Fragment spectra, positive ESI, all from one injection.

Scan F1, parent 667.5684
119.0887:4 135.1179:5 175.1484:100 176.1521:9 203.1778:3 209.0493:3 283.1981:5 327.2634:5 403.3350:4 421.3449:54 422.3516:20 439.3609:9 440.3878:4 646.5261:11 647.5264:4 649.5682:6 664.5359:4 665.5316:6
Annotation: Composition C44H75O4+; not identified further. This scan alone may not settle the call. (p = 0.91). RT 11.8 min.
Peak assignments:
  421.3449 = C30H45O+
  175.1484 = C13H19+

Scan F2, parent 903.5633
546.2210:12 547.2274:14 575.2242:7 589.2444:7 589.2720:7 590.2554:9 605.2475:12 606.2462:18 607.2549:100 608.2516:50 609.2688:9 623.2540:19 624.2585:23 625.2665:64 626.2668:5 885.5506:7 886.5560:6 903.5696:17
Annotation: Likely siloxane background ion. This scan alone may not settle the call. (p = 0.93). RT 11.8 min.

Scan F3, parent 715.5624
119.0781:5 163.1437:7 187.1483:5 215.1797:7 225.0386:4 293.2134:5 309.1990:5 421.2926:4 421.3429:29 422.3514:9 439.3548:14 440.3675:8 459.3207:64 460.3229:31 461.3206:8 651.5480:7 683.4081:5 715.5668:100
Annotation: Ion formula probably C46H76NaO4+. Another ion of the same compound would help confirm this. (p = 0.62). RT 11.9 min.
Peak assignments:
  715.5668 = C46H76NaO4+ precursor
  651.5480 = C45H72NaO+ loss of CH2O2 + H2O
  459.3207 = C30H44NaO2+
  422.3514 = C28H47NaO+•
  421.3429 = C28H46NaO+
  215.1797 = C16H23+
  187.1483 = C14H19+

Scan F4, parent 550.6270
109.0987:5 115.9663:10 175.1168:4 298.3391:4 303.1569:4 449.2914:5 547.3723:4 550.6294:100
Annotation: Ion formula probably C38H80N+. RT 11.9 min.

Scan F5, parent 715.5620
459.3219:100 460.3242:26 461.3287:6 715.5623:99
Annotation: Ion formula probably C46H76NaO4+. Another ion of the same compound would help confirm this. (p = 0.71). RT 11.9 min.
Peak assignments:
  715.5623 = C46H76NaO4+ precursor
  459.3219 = C30H44NaO2+

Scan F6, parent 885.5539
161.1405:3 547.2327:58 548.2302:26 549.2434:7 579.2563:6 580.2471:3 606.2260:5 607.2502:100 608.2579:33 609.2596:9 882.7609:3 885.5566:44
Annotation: Ion formula probably C55H73N4O6+. This scan alone may not settle the call. RT 12.0 min.

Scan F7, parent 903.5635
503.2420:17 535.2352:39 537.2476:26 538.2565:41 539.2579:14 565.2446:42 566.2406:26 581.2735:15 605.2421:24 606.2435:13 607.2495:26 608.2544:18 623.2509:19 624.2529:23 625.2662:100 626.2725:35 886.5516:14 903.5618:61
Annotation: Ion formula probably C55H75N4O7+. (p = 0.60). RT 12.0 min.
Peak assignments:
  903.5618 = C55H75N4O7+ precursor
  625.2662 = C35H37N4O7+
  623.2509 = C35H35N4O7+
  608.2544 = C36H36N2O7+•
  605.2421 = C35H33N4O6+
  581.2735 = C34H37N4O5+
  566.2406 = C34H34N2O6+•
  565.2446 = C33H33N4O5+
  537.2476 = C32H33N4O4+
  535.2352 = C32H31N4O4+
Structure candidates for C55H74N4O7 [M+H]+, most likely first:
  C=Cc1c(C)c2cc3nc(c4c5nc(cc6[nH]c(cc1[nH]2)c(C)c6CC)C(C)=C5C(=O)OC4(O)C(=O)OC)C(CCC(=O)OCC=C(C)CCCC(C)CCCC(C)CCCC(C)C)C3C 7%
  CCC1=C(C)C2=NC1=CC1=C(C)C3=C(O)C(O)(C(=O)OC)C(=C4NC(=CC5=NC(=C2)C(C(C)=O)=C5C)C(C)C4CCC(=O)OCC=C(C)CCCC(C)CCCC(C)CCCC(C)C)C3=N1 5%
  other 88%

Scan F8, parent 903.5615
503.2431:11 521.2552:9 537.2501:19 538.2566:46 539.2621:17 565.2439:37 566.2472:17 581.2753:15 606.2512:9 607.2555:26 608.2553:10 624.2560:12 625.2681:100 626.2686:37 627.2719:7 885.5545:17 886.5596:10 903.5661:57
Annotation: Ion formula probably C55H75N4O7+. The call may need more than this one scan. (p = 0.64). RT 12.1 min.
Peak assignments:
  903.5661 = C55H75N4O7+ precursor
  886.5596 = C55H74N4O6+•
  885.5545 = C55H73N4O6+ loss of H2O
  625.2681 = C35H37N4O7+
  624.2560 = C35H36N4O7+•
  607.2555 = C35H35N4O6+
  606.2512 = C37H36NO7+
  581.2753 = C34H37N4O5+
  565.2439 = C33H33N4O5+
  537.2501 = C32H33N4O4+
Structure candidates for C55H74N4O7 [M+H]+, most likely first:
  C=Cc1c(C)c2cc3nc(c4c5nc(cc6[nH]c(cc1[nH]2)c(C)c6CC)C(C)=C5C(=O)OC4(O)C(=O)OC)C(CCC(=O)OCC=C(C)CCCC(C)CCCC(C)CCCC(C)C)C3C 10%
  other 90%

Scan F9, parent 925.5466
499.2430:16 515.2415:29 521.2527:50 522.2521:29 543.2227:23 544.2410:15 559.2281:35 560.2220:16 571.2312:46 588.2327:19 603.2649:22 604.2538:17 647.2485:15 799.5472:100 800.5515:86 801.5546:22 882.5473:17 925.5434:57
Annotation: Ion formula probably C55H74N4NaO7+. This scan alone may not settle the call. (p = 0.77). RT 12.1 min.
Peak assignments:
  925.5434 = C55H74N4NaO7+ precursor
  800.5515 = C54H71N3NaO+
  588.2327 = C35H35NNaO6+
  560.2220 = C28H33N4NaO7+•

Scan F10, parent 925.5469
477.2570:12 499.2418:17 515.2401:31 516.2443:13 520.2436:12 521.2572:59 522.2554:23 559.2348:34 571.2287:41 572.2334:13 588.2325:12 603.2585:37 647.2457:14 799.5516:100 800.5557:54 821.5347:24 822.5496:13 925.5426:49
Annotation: Tentatively C=Cc1c(C)c2cc3nc(c4c5nc(cc6[nH]c(cc1[nH]2)c(C)c6CC)C(C)=C5C(=O)OC4(O)C(=O)OC)C(CCC(=O)OCC=C(C)CCCC(C)CCCC(C)CCCC(C)C)C3C or a related isomer (C55H74N4O7, [M+Na]+). (p = 0.70). RT 12.1 min.
Peak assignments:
  925.5426 = C55H74N4NaO7+ precursor
  822.5496 = C53H73N3NaO3+
  647.2457 = C35H36N4NaO7+
  588.2325 = C35H35NNaO6+
  559.2348 = C34H31N4O4+
Structure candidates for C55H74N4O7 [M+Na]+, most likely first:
  C=Cc1c(C)c2cc3nc(c4c5nc(cc6[nH]c(cc1[nH]2)c(C)c6CC)C(C)=C5C(=O)OC4(O)C(=O)OC)C(CCC(=O)OCC=C(C)CCCC(C)CCCC(C)CCCC(C)C)C3C 70%
  other 30%

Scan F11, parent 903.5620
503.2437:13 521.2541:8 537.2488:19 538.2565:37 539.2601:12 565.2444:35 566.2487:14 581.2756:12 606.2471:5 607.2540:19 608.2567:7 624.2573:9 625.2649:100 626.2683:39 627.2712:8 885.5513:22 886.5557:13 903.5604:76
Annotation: Ion formula probably C55H75N4O7+. The call may need more than this one scan. (p = 0.67). RT 12.1 min.
Peak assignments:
  903.5604 = C55H75N4O7+ precursor
  886.5557 = C55H74N4O6+•
  885.5513 = C55H73N4O6+ loss of H2O
  625.2649 = C35H37N4O7+
  607.2540 = C35H35N4O6+
  606.2471 = C37H36NO7+
  581.2756 = C34H37N4O5+
  565.2444 = C33H33N4O5+
  537.2488 = C32H33N4O4+
Structure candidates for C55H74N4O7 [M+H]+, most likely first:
  C=Cc1c(C)c2cc3nc(c4c5nc(cc6[nH]c(cc1[nH]2)c(C)c6CC)C(C)=C5C(=O)OC4(O)C(=O)OC)C(CCC(=O)OCC=C(C)CCCC(C)CCCC(C)CCCC(C)C)C3C 11%
  other 89%

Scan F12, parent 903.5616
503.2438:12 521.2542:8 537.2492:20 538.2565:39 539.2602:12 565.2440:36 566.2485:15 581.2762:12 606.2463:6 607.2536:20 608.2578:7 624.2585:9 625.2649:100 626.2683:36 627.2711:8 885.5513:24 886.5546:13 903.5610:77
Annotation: Tentatively C=Cc1c(C)c2cc3nc(c4c5nc(cc6[nH]c(cc1[nH]2)c(C)c6CC)C(C)=C5C(=O)OC4(O)C(=O)OC)C(CCC(=O)OCC=C(C)CCCC(C)CCCC(C)CCCC(C)C)C3C or a related isomer (C55H74N4O7, [M+H]+). This scan alone may not settle the call. (p = 0.57). RT 12.2 min.
Peak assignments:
  903.5610 = C55H75N4O7+ precursor
  885.5513 = C55H73N4O6+ loss of H2O
  625.2649 = C35H37N4O7+
  607.2536 = C35H35N4O6+
  606.2463 = C37H36NO7+
  581.2762 = C34H37N4O5+
  565.2440 = C33H33N4O5+
  537.2492 = C32H33N4O4+
Structure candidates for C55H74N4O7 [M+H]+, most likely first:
  C=Cc1c(C)c2cc3nc(c4c5nc(cc6[nH]c(cc1[nH]2)c(C)c6CC)C(C)=C5C(=O)OC4(O)C(=O)OC)C(CCC(=O)OCC=C(C)CCCC(C)CCCC(C)CCCC(C)C)C3C 57%
  other 43%

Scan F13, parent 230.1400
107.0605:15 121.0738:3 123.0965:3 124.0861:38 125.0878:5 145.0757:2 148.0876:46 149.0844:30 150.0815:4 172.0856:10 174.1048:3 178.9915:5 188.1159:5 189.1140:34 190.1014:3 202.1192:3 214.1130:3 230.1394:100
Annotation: Composition C12H16N5+; not identified further. This scan alone may not settle the call. (p = 0.98). RT 12.3 min.
Peak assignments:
  230.1394 = C12H16N5+ precursor
  189.1140 = C10H13N4+ loss of C2H3N
  148.0876 = C8H10N3+ loss of C4H6N2
  145.0757 = C9H9N2+ loss of C3H7N3
  124.0861 = C6H10N3+
  107.0605 = C6H7N2+

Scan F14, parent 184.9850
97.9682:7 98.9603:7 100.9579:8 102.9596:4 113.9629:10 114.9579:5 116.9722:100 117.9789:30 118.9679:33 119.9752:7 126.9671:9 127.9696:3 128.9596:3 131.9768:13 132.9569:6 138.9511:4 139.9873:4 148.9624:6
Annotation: Likely inorganic or metal-containing ion. (p = 0.80). RT 12.4 min.

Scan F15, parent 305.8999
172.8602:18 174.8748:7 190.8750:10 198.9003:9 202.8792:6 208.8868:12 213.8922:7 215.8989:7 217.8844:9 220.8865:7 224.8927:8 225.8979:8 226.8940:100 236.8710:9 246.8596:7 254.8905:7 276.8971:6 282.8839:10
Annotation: Likely inorganic or metal-containing ion. (p = 0.65). RT 12.5 min.

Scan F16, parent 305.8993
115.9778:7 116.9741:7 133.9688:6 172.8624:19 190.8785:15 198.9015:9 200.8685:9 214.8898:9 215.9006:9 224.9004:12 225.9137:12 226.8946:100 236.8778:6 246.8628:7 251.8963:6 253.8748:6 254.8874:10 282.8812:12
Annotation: Likely inorganic or metal-containing ion. (p = 0.65). RT 12.5 min.

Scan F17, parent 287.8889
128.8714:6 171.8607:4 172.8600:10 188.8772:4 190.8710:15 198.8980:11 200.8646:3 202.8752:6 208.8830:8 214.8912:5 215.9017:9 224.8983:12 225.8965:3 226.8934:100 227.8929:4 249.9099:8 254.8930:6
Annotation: Likely inorganic or metal-containing ion. (p = 0.80). RT 12.5 min.

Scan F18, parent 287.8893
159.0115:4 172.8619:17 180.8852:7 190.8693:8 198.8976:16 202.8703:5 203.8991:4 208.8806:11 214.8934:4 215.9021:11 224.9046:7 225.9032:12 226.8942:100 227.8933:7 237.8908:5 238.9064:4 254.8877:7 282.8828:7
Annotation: Likely inorganic or metal-containing ion. (p = 0.80). RT 12.6 min.

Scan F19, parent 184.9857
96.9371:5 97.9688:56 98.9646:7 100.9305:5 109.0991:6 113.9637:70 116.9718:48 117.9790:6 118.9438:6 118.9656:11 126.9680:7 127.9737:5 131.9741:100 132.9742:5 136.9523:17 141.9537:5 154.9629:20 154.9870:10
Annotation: Likely inorganic or metal-containing ion. (p = 0.80). RT 12.6 min.

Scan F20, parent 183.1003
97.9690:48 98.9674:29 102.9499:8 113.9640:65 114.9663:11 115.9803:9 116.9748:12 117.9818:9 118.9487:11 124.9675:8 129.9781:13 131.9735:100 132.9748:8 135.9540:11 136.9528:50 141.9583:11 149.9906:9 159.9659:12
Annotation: No confident match or formula. RT 13.0 min.

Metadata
Sample origin: Atta texana
Mass spectrometer: maXis
Run details: extract: dichloromethane-methanol (2:1); method: C18 reversed phase LC, maXis Q-TOF, ESI positive; setting: fungus garden layer C; material: fungus garden
Dataset: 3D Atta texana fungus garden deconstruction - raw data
Tags: Atta texana, Fungus-growing Atta texana
